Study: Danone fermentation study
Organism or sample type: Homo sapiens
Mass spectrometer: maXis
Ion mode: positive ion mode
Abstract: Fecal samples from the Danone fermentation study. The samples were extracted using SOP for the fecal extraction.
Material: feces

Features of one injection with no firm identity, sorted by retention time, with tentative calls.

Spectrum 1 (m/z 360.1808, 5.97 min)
105.034	17 [C7H5O+]
163.076	100 [C10H11O2+]
164.079	10
Call: [M+NH4]+ of C20H22O5; best candidate, uncertain: Di(propylene glycol) dibenzoate, CC(COCC(C)OC(=O)c1ccccc1)OC(=O)c1ccccc1. (p = 0.51).
Possible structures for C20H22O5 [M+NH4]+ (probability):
Di(propylene glycol) dibenzoate, CC(COCC(C)OC(=O)c1ccccc1)OC(=O)c1ccccc1 (0.51)
2-(2-benzoyloxypropoxy)propyl benzoate, CC(COC(=O)c1ccccc1)OCC(C)OC(=O)c1ccccc1 (0.14)
2-(1-benzoyloxypropan-2-yloxy)propyl benzoate, CC(COC(=O)c1ccccc1)OC(C)COC(=O)c1ccccc1 (0.06)
3-(3-benzoyloxypropoxy)propyl benzoate, O=C(OCCCOCCCOC(=O)c1ccccc1)c1ccccc1 (0.04)
other (0.25)

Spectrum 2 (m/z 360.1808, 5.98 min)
105.034	12 [C7H5O+]
163.076	100 [C10H11O2+]
164.079	10
Call: [M+NH4]+ of C20H22O5; best candidate, uncertain: Di(propylene glycol) dibenzoate, CC(COCC(C)OC(=O)c1ccccc1)OC(=O)c1ccccc1. Class: Benzene and substituted derivatives. (p = 0.51).
Possible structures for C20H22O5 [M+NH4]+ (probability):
Di(propylene glycol) dibenzoate, CC(COCC(C)OC(=O)c1ccccc1)OC(=O)c1ccccc1 (0.51)
2-(2-benzoyloxypropoxy)propyl benzoate, CC(COC(=O)c1ccccc1)OCC(C)OC(=O)c1ccccc1 (0.14)
2-(1-benzoyloxypropan-2-yloxy)propyl benzoate, CC(COC(=O)c1ccccc1)OC(C)COC(=O)c1ccccc1 (0.06)
3-(3-benzoyloxypropoxy)propyl benzoate, O=C(OCCCOCCCOC(=O)c1ccccc1)c1ccccc1 (0.04)
other (0.25)

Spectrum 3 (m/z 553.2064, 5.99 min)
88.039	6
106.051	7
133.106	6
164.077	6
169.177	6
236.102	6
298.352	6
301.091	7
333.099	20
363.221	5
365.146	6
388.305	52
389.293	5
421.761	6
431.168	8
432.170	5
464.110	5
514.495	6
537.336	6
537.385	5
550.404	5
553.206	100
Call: Best ion formula, uncertain: C28H34NaO10+. This scan alone may not settle the call.

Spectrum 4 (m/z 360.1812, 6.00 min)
105.034	14 [C7H5O+]
163.076	100 [C10H11O2+]
164.079	10
Call: [M+NH4]+ of C20H22O5; best candidate, uncertain: Di(propylene glycol) dibenzoate, CC(COCC(C)OC(=O)c1ccccc1)OC(=O)c1ccccc1. (p = 0.51).
Possible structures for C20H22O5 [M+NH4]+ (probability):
Di(propylene glycol) dibenzoate, CC(COCC(C)OC(=O)c1ccccc1)OC(=O)c1ccccc1 (0.51)
2-(2-benzoyloxypropoxy)propyl benzoate, CC(COC(=O)c1ccccc1)OCC(C)OC(=O)c1ccccc1 (0.14)
2-(1-benzoyloxypropan-2-yloxy)propyl benzoate, CC(COC(=O)c1ccccc1)OC(C)COC(=O)c1ccccc1 (0.06)
3-(3-benzoyloxypropoxy)propyl benzoate, O=C(OCCCOCCCOC(=O)c1ccccc1)c1ccccc1 (0.04)
other (0.25)

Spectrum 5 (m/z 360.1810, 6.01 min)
105.033	13 [C7H5O+]
163.076	100 [C10H11O2+]
164.079	11
Call: [M+NH4]+ of C20H22O5; best candidate, uncertain: Di(propylene glycol) dibenzoate, CC(COCC(C)OC(=O)c1ccccc1)OC(=O)c1ccccc1. (p = 0.51).
Possible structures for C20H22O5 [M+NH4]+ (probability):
Di(propylene glycol) dibenzoate, CC(COCC(C)OC(=O)c1ccccc1)OC(=O)c1ccccc1 (0.51)
2-(2-benzoyloxypropoxy)propyl benzoate, CC(COC(=O)c1ccccc1)OCC(C)OC(=O)c1ccccc1 (0.14)
2-(1-benzoyloxypropan-2-yloxy)propyl benzoate, CC(COC(=O)c1ccccc1)OC(C)COC(=O)c1ccccc1 (0.06)
3-(3-benzoyloxypropoxy)propyl benzoate, O=C(OCCCOCCCOC(=O)c1ccccc1)c1ccccc1 (0.04)
other (0.25)

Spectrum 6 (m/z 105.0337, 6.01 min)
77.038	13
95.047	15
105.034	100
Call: Composition C7H5O+; not identified further. This scan alone may not settle the call.

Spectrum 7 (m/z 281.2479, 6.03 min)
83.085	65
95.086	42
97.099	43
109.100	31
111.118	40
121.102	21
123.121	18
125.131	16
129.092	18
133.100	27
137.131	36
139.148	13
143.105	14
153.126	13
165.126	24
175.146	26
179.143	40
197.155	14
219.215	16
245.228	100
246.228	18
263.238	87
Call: Composition C18H33O2+; not identified further. This scan alone may not settle the call.

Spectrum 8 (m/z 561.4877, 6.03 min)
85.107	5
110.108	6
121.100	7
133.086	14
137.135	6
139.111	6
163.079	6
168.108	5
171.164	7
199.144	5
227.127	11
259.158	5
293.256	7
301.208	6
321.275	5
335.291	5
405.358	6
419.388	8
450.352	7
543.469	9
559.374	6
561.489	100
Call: Best ion formula, uncertain: C36H65O4+.

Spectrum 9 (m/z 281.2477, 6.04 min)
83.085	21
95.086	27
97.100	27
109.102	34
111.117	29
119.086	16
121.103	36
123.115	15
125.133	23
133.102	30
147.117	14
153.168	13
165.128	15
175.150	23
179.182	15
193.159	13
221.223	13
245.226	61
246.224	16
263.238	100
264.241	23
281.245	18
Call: Composition C18H33O2+; not identified further.

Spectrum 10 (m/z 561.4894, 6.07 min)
85.100	4
87.045	3 [C4H7O2+]
89.060	13
109.102	4 [C8H13+]
121.067	3
127.147	3 [C9H19+]
133.086	17
144.077	3
165.167	2
177.114	5
221.147	3
247.204	3 [C17H27O+]
293.248	3 [C19H33O2+]
311.198	3
321.284	4
333.211	5
405.371	3 [C27H49O2+]
407.206	3
449.362	2 [C28H49O4+]
463.384	3
543.476	7 [C36H63O3+ (loss of H2O)]
561.488	100 [C36H65O4+ precursor]
Call: Best ion formula, uncertain: C36H65O4+. (p = 0.60)

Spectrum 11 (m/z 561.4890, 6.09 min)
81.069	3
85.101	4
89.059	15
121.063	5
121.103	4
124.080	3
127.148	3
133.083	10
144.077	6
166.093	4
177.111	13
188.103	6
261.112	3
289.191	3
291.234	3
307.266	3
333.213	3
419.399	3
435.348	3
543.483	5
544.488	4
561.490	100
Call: Best ion formula, uncertain: C36H65O4+.

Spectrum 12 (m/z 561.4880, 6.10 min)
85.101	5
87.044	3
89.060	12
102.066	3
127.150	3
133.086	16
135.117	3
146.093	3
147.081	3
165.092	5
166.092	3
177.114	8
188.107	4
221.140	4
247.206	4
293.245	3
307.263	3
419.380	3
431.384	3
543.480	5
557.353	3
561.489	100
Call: Best ion formula, uncertain: C36H65O4+. This scan alone may not settle the call.

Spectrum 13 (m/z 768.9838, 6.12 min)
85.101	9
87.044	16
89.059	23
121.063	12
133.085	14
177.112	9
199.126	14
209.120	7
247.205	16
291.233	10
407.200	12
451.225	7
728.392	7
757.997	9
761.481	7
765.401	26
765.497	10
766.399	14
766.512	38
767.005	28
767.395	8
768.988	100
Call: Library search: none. No formula scored well. By mass alone: 89.059 C4H9O2+, 87.044 C4H7O2+, 85.101 C6H13+.

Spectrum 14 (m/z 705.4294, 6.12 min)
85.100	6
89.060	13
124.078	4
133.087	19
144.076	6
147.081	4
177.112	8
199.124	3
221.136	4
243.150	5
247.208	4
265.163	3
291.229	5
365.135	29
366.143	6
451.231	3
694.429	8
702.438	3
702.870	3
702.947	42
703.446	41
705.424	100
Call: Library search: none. No formula scored well. By mass alone: 144.076 C5H10N3O2+, 133.087 C6H13O3+, 89.060 C4H9O2+, 85.100 C6H13+.

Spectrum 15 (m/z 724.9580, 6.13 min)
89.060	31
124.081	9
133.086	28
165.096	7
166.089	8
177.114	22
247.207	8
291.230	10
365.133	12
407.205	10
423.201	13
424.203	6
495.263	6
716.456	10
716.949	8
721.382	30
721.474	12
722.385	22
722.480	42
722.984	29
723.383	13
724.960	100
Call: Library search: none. No formula scored well. By mass alone: 89.060 C4H9O2+.
